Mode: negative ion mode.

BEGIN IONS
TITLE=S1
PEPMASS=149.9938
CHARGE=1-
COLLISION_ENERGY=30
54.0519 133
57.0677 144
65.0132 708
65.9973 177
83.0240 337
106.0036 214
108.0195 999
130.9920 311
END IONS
Losses from the precursor: CO2 to 106.0036. Formula: undetermined. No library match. Retention 11.2 min.

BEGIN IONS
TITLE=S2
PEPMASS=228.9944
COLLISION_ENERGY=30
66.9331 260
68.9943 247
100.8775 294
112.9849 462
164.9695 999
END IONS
Main product ions: 112.9849 C2F3O2-, 68.9943 CF3-. Tentative composition C4H3F6O4-. Some main peaks are unassigned, so the spectrum may be mixed. Retention 11.2 min.

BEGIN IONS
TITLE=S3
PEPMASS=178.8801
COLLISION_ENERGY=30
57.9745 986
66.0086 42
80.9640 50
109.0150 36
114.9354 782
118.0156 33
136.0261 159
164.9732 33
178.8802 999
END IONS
Reads as inorganic or metal-containing ion. Retention 11.2 min.

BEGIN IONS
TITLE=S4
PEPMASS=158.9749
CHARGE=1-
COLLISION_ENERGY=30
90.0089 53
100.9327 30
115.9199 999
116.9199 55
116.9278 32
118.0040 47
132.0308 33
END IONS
Reads as inorganic or metal-containing ion. Retention 11.2 min.

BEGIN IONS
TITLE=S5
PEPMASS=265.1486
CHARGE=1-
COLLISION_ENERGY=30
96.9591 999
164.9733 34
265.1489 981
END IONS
[M-H]- of C12H26O4S; a weak lead is Dodecyl sulfate, CCCCCCCCCCCCOS(=O)(=O)O or something close to it. Class: Organic sulfuric acids and derivatives. Retention 11.3 min.
Chance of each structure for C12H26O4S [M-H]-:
  Dodecyl sulfate, CCCCCCCCCCCCOS(=O)(=O)O, p=52%
  dodecan-5-yl hydrogen sulfate, CCCCCCCC(CCCC)OS(=O)(=O)O, p=3%
  dodecan-4-yl hydrogen sulfate, CCCCCCCCC(CCC)OS(=O)(=O)O, p=3%
  other, p=42%

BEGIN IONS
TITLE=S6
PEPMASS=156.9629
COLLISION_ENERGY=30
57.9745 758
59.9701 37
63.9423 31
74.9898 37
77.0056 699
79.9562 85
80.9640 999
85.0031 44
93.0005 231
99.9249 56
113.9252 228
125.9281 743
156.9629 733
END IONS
Reads as inorganic or metal-containing ion. Retention 11.3 min.

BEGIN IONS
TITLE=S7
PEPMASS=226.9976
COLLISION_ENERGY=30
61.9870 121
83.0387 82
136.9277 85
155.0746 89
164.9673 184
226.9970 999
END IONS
Reads as inorganic or metal-containing ion. Retention 11.3 min.

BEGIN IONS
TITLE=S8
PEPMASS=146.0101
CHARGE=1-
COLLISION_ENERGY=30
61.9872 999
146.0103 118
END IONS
Composition C4H4NO5-; not identified further. This scan alone may not settle the call. Retention 11.3 min.

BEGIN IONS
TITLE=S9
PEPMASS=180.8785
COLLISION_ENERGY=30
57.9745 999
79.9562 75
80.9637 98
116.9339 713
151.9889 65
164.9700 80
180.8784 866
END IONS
Reads as inorganic or metal-containing ion. Retention 11.3 min.

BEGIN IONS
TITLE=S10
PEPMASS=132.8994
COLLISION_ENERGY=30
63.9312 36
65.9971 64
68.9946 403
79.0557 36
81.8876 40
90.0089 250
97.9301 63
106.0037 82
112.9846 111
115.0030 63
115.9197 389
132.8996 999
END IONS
Formula: undetermined. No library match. The spectrum may be mixed. Retention 11.3 min.

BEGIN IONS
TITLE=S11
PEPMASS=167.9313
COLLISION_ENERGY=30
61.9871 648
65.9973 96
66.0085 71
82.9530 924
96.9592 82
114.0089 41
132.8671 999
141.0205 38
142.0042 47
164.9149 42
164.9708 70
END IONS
Reads as inorganic or metal-containing ion. The spectrum may be mixed. Retention 11.3 min.

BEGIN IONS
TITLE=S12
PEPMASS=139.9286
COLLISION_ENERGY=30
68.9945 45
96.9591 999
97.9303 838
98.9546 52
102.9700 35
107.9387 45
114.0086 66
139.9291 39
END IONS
Reads as inorganic or metal-containing ion. Retention 11.3 min.

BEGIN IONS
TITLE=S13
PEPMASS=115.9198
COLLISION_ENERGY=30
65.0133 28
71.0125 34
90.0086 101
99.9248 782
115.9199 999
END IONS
Reads as inorganic or metal-containing ion. Retention 11.3 min.

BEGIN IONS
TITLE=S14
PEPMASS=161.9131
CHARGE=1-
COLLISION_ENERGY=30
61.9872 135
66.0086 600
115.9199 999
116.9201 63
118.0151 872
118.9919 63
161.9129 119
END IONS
Reads as inorganic or metal-containing ion. Retention 11.3 min.

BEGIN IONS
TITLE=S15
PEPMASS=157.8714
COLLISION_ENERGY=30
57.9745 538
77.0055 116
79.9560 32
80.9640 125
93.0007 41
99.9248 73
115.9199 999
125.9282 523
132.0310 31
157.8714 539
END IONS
Reads as inorganic or metal-containing ion. The spectrum may be mixed. Retention 11.3 min.

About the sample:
Organism or sample type: Homo sapiens
Acquired on: Thermo Q Exactive Orbitrap
Strain: T24 bladder cancer cell line
Method: negative mode, reversed phase
Treatment: normoxia (control)
Time: 24 h
Material: cultured cells
Run details: sample source: T24 cells
Data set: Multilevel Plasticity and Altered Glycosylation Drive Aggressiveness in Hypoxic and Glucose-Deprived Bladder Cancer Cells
